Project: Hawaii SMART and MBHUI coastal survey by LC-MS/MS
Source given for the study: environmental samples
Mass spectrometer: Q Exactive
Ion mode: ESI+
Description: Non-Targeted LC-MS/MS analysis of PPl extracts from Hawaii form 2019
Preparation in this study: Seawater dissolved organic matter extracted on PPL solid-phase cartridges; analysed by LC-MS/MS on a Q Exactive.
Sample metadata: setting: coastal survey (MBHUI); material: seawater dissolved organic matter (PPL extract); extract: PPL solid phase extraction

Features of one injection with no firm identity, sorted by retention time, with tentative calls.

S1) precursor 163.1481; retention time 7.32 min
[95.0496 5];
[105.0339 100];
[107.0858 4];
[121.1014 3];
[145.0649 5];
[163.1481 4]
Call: Tentative composition C12H19+. May be an in-source fragment. Much of the strong signal is not assigned to this ion.

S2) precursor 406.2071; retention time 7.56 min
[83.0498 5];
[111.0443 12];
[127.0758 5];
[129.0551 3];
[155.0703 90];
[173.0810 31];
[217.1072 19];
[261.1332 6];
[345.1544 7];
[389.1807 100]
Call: The ion is C18H32NO9+. Likely class: Carboxylic acids and derivatives. Confidence 0.99.
Peak formulas, by exact mass: 217.1072 C10H17O5+ loss of C8H15NO4; 173.0810 C8H13O4+; 155.0703 C8H11O3+; 127.0758 C7H11O2+; 111.0443 C6H7O2+; 83.0498 C5H7O+

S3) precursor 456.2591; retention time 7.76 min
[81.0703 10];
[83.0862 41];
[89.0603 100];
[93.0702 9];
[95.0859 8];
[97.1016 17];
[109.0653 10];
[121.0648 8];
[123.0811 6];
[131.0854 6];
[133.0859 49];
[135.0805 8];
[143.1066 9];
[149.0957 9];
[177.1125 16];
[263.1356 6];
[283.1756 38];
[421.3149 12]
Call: Tentative composition C23H38NO8+. Confidence 0.81.
Peak formulas, by exact mass: 283.1756 C12H27O7+ loss of C11H11NO; 177.1125 C8H17O4+; 149.0957 C10H13O+; 143.1066 C8H15O2+; 135.0805 C9H11O+; 133.0859 C6H13O3+; 131.0854 C10H11+; 123.0811 C8H11O+; 121.0648 C8H9O+; 109.0653 C7H9O+; 97.1016 C7H13+; 95.0859 C7H11+; 93.0702 C7H9+; 89.0603 C4H9O2+; 83.0862 C6H11+; 81.0703 C6H9+

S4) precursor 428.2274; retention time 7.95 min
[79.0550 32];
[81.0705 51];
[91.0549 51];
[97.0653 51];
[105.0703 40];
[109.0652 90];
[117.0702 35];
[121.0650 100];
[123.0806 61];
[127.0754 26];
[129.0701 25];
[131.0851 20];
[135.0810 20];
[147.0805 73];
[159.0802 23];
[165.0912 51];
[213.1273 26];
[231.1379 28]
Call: Tentative composition C21H34NO8+. Confidence 0.59.
Peak formulas, by exact mass: 231.1379 C15H19O2+ loss of C6H15NO6; 213.1273 C15H17O+; 165.0912 C10H13O2+; 159.0802 C11H11O+; 147.0805 C10H11O+; 135.0810 C9H11O+; 131.0851 C10H11+; 129.0701 C10H9+; 127.0754 C7H11O2+; 123.0806 C8H11O+; 121.0650 C8H9O+; 117.0702 C9H9+; 109.0652 C7H9O+; 105.0703 C8H9+; 97.0653 C6H9O+; 91.0549 C7H7+; 81.0705 C6H9+; 79.0550 C6H7+

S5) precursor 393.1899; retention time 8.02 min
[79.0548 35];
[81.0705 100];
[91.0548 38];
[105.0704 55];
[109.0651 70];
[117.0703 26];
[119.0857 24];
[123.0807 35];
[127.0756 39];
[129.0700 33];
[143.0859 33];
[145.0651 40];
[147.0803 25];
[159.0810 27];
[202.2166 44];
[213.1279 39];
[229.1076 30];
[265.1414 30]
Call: Ion C21H29O7+, likely [M+H]+ of C21H28O7; structure open. Confidence 0.85.
Peak formulas, by exact mass: 229.1076 C11H17O5+ loss of C10H12O2; 213.1279 C15H17O+ loss of C6H12O6; 159.0810 C11H11O+; 147.0803 C10H11O+; 145.0651 C10H9O+; 143.0859 C11H11+; 129.0700 C10H9+; 127.0756 C7H11O2+; 123.0807 C8H11O+; 119.0857 C9H11+; 117.0703 C9H9+; 109.0651 C7H9O+; 105.0704 C8H9+; 91.0548 C7H7+; 81.0705 C6H9+; 79.0548 C6H7+

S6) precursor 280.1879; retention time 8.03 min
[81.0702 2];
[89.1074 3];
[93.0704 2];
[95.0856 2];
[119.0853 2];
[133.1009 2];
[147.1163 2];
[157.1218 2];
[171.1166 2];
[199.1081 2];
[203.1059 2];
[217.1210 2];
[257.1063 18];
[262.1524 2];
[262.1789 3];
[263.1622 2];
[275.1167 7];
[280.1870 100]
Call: Precursor loses NH3 to 263.1622, H2O to 262.1789. Fragments with one fitting formula: 95.0856 C7H11+, 89.1074 C4H13N2+, 81.0702 C6H9+. No formula scored well. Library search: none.

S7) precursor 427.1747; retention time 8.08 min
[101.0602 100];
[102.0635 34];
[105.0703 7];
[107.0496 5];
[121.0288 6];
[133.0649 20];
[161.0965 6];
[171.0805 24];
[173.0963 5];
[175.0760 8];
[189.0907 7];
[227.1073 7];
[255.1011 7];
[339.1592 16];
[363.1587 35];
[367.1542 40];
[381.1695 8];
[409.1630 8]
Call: Ion C24H27O7+, likely [M+H]+ of C24H26O7; structure open. Confidence 0.83.
Peak formulas, by exact mass: 367.1542 C22H23O5+ loss of C2H4O2; 227.1073 C15H15O2+; 189.0907 C12H13O2+; 175.0760 C11H11O2+; 173.0963 C12H13O+; 171.0805 C12H11O+; 161.0965 C11H13O+; 133.0649 C9H9O+; 121.0288 C7H5O2+; 107.0496 C7H7O+; 105.0703 C8H9+; 101.0602 C5H9O2+

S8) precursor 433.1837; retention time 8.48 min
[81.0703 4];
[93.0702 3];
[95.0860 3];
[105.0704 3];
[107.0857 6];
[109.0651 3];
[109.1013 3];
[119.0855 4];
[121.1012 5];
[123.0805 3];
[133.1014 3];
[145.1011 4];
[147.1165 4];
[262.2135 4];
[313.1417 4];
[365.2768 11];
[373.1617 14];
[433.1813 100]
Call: Fragments with one fitting formula: 133.1014 C10H13+, 123.0805 C8H11O+, 119.0855 C9H11+, 109.1013 C8H13+, 109.0651 C7H9O+, 107.0857 C8H11+, 105.0704 C8H9+, 95.0860 C7H11+, 93.0702 C7H9+, 81.0703 C6H9+. No formula scored well. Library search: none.

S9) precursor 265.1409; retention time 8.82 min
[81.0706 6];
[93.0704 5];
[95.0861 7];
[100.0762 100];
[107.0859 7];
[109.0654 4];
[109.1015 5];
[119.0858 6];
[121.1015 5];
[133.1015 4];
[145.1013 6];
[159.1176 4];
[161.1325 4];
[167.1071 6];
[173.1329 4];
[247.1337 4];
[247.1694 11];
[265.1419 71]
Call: The ion is C13H22NaO4+. This ion alone may not settle the call. Much of the strong signal is not assigned to this ion.

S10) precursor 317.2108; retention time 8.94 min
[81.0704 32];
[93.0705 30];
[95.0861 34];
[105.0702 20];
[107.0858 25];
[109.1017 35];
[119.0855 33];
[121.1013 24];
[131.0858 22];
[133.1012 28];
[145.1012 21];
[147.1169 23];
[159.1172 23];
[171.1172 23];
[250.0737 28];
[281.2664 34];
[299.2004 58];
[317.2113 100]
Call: The ion is C20H29O3+. Confidence 1.00.
Peak formulas, by exact mass: 317.2113 precursor; 171.1172 C13H15+ loss of C7H14O3; 159.1172 C12H15+ loss of C8H14O3; 147.1169 C11H15+ loss of C9H14O3; 145.1012 C11H13+ loss of C9H16O3; 133.1012 C10H13+ loss of C10H16O3; 131.0858 C10H11+ loss of C10H18O3; 119.0855 C9H11+ loss of C11H18O3; 109.1017 C8H13+; 107.0858 C8H11+; 105.0702 C8H9+; 95.0861 C7H11+; 93.0705 C7H9+; 81.0704 C6H9+

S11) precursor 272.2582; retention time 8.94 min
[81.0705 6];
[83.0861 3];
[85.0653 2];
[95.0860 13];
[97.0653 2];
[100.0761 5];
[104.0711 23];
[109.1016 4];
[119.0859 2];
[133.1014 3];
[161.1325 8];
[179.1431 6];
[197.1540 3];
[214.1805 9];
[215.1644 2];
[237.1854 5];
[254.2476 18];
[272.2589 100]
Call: Ion C16H34NO2+, likely [M+H]+ of C16H33NO2; structure open. Confidence 0.85.
Peak formulas, by exact mass: 272.2589 precursor; 214.1805 C12H24NO2+ loss of C4H10; 133.1014 C10H13+ loss of C6H21NO2; 119.0859 C9H11+ loss of C7H23NO2; 109.1016 C8H13+ loss of C8H21NO2; 104.0711 C4H10NO2+ loss of C12H24; 100.0761 C5H10NO+ loss of C11H24O; 97.0653 C6H9O+ loss of C10H25NO; 95.0860 C7H11+ loss of C9H23NO2; 85.0653 C5H9O+ loss of C11H25NO; 83.0861 C6H11+ loss of C10H23NO2; 81.0705 C6H9+ loss of C10H25NO2

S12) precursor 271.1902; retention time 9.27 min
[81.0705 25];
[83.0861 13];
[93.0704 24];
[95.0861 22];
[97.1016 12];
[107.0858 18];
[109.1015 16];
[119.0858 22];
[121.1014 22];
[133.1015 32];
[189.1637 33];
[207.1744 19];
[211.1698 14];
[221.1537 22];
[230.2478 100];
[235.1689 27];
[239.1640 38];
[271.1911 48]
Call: Ion C15H27O4+, likely [M+H]+ of C15H26O4; structure open. Confidence 0.92.
Peak formulas, by exact mass: 271.1911 precursor; 221.1537 C14H21O2+ loss of CH6O2; 211.1698 C13H23O2+ loss of C2H4O2; 207.1744 C14H23O+ loss of CH2O2 + H2O; 189.1637 C14H21+ loss of CH6O4; 133.1015 C10H13+ loss of C5H14O4; 119.0858 C9H11+ loss of C6H16O4; 109.1015 C8H13+ loss of C7H14O4; 107.0858 C8H11+ loss of C7H16O4; 97.1016 C7H13+ loss of C8H14O4; 95.0861 C7H11+ loss of C8H16O4; 93.0704 C7H9+ loss of C8H18O4; 83.0861 C6H11+ loss of C9H16O4; 81.0705 C6H9+ loss of C9H18O4

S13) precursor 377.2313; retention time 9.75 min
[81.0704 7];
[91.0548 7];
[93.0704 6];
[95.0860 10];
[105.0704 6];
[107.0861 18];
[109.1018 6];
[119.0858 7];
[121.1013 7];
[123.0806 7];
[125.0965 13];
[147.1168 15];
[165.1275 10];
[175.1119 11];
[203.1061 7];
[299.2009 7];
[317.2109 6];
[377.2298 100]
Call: Precursor loses C2H4O2 to 317.2109. Fragments with one fitting formula: 125.0965 C8H13O+, 123.0806 C8H11O+, 119.0858 C9H11+, 109.1018 C8H13+, 107.0861 C8H11+, 105.0704 C8H9+, 95.0860 C7H11+, 93.0704 C7H9+, 91.0548 C7H7+, 81.0704 C6H9+. No formula scored well. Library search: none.

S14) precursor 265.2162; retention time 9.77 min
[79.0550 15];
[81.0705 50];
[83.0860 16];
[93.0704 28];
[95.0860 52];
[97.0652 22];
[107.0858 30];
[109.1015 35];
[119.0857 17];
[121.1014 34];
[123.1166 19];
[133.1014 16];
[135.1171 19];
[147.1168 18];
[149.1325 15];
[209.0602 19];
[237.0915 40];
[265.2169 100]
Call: A weak lead: FA 16:3 methyl ester, C17H28O2, [M+H]+. Confidence 0.53.
Peak formulas, by exact mass: 265.2169 precursor; 149.1325 C11H17+ loss of C6H12O2; 147.1168 C11H15+ loss of C6H14O2; 135.1171 C10H15+ loss of C7H14O2; 133.1014 C10H13+ loss of C7H16O2; 123.1166 C9H15+ loss of C8H14O2; 119.0857 C9H11+ loss of C8H18O2; 109.1015 C8H13+ loss of C9H16O2; 107.0858 C8H11+ loss of C9H18O2; 97.0652 C6H9O+ loss of C11H20O; 95.0860 C7H11+ loss of C10H18O2; 93.0704 C7H9+ loss of C10H20O2; 83.0860 C6H11+ loss of C11H18O2; 81.0705 C6H9+ loss of C11H20O2; 79.0550 C6H7+ loss of C11H22O2

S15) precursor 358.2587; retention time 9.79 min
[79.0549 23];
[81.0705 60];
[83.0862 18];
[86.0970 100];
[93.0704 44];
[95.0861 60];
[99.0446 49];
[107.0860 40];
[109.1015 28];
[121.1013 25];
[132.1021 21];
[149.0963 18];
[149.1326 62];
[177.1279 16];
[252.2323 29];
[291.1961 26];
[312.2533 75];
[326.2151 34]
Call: Ion C19H36NO5+, likely [M+H]+ of C19H35NO5; structure open. Confidence 0.72.
Peak formulas, by exact mass: 291.1961 C18H27O3+ loss of CH9NO2; 252.2323 C16H30NO+ loss of C3H6O4; 177.1279 C12H17O+ loss of C7H19NO4; 149.1326 C11H17+; 149.0963 C10H13O+; 132.1021 C6H14NO2+; 109.1015 C8H13+; 107.0860 C8H11+; 99.0446 C5H7O2+; 95.0861 C7H11+; 93.0704 C7H9+; 86.0970 C5H12N+; 83.0862 C6H11+; 81.0705 C6H9+; 79.0549 C6H7+

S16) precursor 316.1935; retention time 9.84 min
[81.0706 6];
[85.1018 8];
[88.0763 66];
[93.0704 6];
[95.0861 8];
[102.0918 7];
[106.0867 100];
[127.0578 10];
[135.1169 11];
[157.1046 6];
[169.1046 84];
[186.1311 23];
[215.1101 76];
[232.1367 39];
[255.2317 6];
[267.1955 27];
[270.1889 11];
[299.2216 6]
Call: Ion C16H30NO3S+, likely [M+H]+ of C16H29NO3S; structure open. This scan alone may not settle the call. Confidence 0.84.
Peak formulas, by exact mass: 270.1889 C15H28NOS+ loss of CH2O2; 267.1955 C16H27O3+ loss of H3NS; 232.1367 C11H22NO2S+ loss of C5H8O; 215.1101 C11H19O2S+ loss of C5H11NO; 186.1311 C10H20NS+ loss of C6H10O3; 169.1046 C10H17S+ loss of C6H13NO3; 157.1046 C9H17S+ loss of C7H13NO3; 135.1169 C10H15+ loss of C6H15NO3S; 127.0578 C7H11S+ loss of C9H19NO3; 106.0867 C4H12NO2+; 102.0918 C5H12NO+; 95.0861 C7H11+; 93.0704 C7H9+; 88.0763 C4H10NO+; 85.1018 C6H13+; 81.0706 C6H9+

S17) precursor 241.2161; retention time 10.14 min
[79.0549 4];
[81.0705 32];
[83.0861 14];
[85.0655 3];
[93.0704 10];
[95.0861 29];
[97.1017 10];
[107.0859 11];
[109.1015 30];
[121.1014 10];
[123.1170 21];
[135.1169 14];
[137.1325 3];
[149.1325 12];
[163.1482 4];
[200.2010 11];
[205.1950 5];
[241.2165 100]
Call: Ion C15H29O2+, likely [M+H]+ of C15H28O2; structure open. Confidence 0.89.
Peak formulas, by exact mass: 241.2165 precursor; 205.1950 C15H25+ loss of 2 H2O; 163.1482 C12H19+ loss of C3H10O2; 137.1325 C10H17+ loss of C5H12O2; 123.1170 C9H15+ loss of C6H14O2; 109.1015 C8H13+ loss of C7H16O2; 107.0859 C8H11+ loss of C7H18O2; 97.1017 C7H13+ loss of C8H16O2; 95.0861 C7H11+ loss of C8H18O2; 93.0704 C7H9+ loss of C8H20O2; 85.0655 C5H9O+ loss of C10H20O; 83.0861 C6H11+ loss of C9H18O2; 81.0705 C6H9+ loss of C9H20O2; 79.0549 C6H7+ loss of C9H22O2

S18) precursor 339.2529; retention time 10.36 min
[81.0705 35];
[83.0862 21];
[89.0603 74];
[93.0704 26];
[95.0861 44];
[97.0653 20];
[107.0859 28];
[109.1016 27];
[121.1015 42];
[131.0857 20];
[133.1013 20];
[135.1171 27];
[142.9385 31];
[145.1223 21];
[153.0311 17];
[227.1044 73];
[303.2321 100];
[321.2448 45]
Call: Ion C20H35O4+, likely [M+H]+ of C20H34O4; structure open. Confidence 0.75.
Peak formulas, by exact mass: 303.2321 C20H31O2+ loss of 2 H2O; 145.1223 C8H17O2+ loss of C12H18O2; 135.1171 C10H15+; 133.1013 C10H13+; 131.0857 C10H11+; 109.1016 C8H13+; 107.0859 C8H11+; 97.0653 C6H9O+; 95.0861 C7H11+; 93.0704 C7H9+; 83.0862 C6H11+; 81.0705 C6H9+

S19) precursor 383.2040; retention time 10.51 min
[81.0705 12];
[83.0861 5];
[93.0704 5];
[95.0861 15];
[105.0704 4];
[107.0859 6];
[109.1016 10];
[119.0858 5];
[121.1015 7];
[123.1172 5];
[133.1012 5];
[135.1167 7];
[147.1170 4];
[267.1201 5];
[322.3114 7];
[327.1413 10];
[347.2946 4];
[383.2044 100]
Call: Fragments with one fitting formula: 147.1170 C11H15+, 133.1012 C10H13+, 123.1172 C9H15+, 119.0858 C9H11+, 109.1016 C8H13+, 107.0859 C8H11+, 105.0704 C8H9+, 95.0861 C7H11+, 93.0704 C7H9+, 83.0861 C6H11+, 81.0705 C6H9+. No formula scored well. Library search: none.

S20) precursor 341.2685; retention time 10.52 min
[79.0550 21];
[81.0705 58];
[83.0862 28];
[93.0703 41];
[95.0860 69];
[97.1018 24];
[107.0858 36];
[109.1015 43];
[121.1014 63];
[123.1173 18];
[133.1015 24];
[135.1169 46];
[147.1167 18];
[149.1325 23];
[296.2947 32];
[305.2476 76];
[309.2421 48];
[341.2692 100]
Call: The ion is C20H37O4+. Confidence 1.00.
Peak formulas, by exact mass: 341.2692 precursor; 149.1325 C11H17+ loss of C9H20O4; 147.1167 C11H15+ loss of C9H22O4; 135.1169 C10H15+; 133.1015 C10H13+; 123.1173 C9H15+; 109.1015 C8H13+; 107.0858 C8H11+; 97.1018 C7H13+; 95.0860 C7H11+; 93.0703 C7H9+; 83.0862 C6H11+; 81.0705 C6H9+; 79.0550 C6H7+

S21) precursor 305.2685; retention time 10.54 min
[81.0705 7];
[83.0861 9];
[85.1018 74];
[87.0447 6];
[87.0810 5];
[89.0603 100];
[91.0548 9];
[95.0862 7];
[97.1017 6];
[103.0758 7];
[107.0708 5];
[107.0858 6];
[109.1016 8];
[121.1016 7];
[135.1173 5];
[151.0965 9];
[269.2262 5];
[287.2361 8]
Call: Tentatively 2-[2-(2-undecoxyethoxy)ethoxy]ethanol, CCCCCCCCCCCOCCOCCOCCO or a related isomer (C17H36O4, [M+H]+). Likely class: Organooxygen compounds. Confidence 0.66.
Structure candidates for C17H36O4 [M+H]+, most likely first: 2-[2-(2-undecoxyethoxy)ethoxy]ethanol, CCCCCCCCCCCOCCOCCOCCO (0.66); 2-[2-[2-(8-methyldecoxy)ethoxy]ethoxy]ethanol, CCC(C)CCCCCCCOCCOCCOCCO (0.03); other (0.31)
Peak formulas, by exact mass: 151.0965 C6H15O4+ loss of C11H22; 135.1173 C10H15+ loss of C7H22O4; 109.1016 C8H13+ loss of C9H24O4; 107.0858 C8H11+ loss of C9H26O4; 107.0708 C4H11O3+ loss of C13H26O; 103.0758 C5H11O2+; 97.1017 C7H13+; 95.0862 C7H11+; 91.0548 C7H7+; 87.0810 C5H11O+; 87.0447 C4H7O2+; 85.1018 C6H13+; 83.0861 C6H11+; 81.0705 C6H9+

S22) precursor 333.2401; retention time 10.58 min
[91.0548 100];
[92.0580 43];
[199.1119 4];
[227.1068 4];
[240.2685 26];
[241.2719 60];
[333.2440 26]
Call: Tentative composition C19H34NaO3+.

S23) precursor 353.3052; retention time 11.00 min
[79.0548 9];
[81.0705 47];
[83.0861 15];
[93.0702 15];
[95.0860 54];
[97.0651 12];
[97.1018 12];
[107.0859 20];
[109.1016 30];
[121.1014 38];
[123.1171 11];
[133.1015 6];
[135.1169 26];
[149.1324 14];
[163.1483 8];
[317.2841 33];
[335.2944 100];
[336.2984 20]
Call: The ion is C22H41O3+. Confidence 0.99.
Peak formulas, by exact mass: 317.2841 C22H37O+ loss of 2 H2O; 163.1483 C12H19+ loss of C10H22O3; 149.1324 C11H17+; 135.1169 C10H15+; 133.1015 C10H13+; 123.1171 C9H15+; 109.1016 C8H13+; 107.0859 C8H11+; 97.1018 C7H13+; 97.0651 C6H9O+; 95.0860 C7H11+; 93.0702 C7H9+; 83.0861 C6H11+; 81.0705 C6H9+; 79.0548 C6H7+

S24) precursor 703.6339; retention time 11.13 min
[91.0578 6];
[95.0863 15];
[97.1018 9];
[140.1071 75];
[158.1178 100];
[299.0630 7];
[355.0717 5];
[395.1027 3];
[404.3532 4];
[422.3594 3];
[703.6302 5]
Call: Formula candidates: C44H83N2O4+ 0.68. Top candidate: [M+H]+ of C44H82N2O4. Under C44H83N2O4+: main product ions: 404.3532 C26H46NO2+, 158.1178 C8H16NO2+, 140.1071 C8H14NO+, 97.1018 C7H13+, 95.0863 C7H11+. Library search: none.

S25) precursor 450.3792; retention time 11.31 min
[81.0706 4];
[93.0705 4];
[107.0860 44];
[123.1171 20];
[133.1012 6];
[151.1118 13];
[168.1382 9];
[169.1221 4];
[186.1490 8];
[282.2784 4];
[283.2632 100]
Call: Ion C24H52NO6+, likely [M+NH4]+ of C24H48O6; structure open. Much of the strong signal is not assigned to this ion.

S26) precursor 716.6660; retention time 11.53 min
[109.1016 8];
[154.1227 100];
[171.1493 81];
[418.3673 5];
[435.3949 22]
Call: Fragments with one fitting formula: 154.1227 C9H16NO+, 109.1016 C8H13+. No formula scored well. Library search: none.

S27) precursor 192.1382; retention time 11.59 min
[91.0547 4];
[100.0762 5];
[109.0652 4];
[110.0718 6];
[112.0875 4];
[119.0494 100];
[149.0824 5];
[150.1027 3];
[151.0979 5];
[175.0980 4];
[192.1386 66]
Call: The ion is C12H18NO+. Likely class: Benzene and substituted derivatives. This scan alone may not settle the call. Confidence 0.98.
Peak formulas, by exact mass: 192.1386 precursor; 119.0494 C8H7O+ loss of C4H11N; 109.0652 C7H9O+ loss of C5H9N; 100.0762 C5H10NO+ loss of C7H8
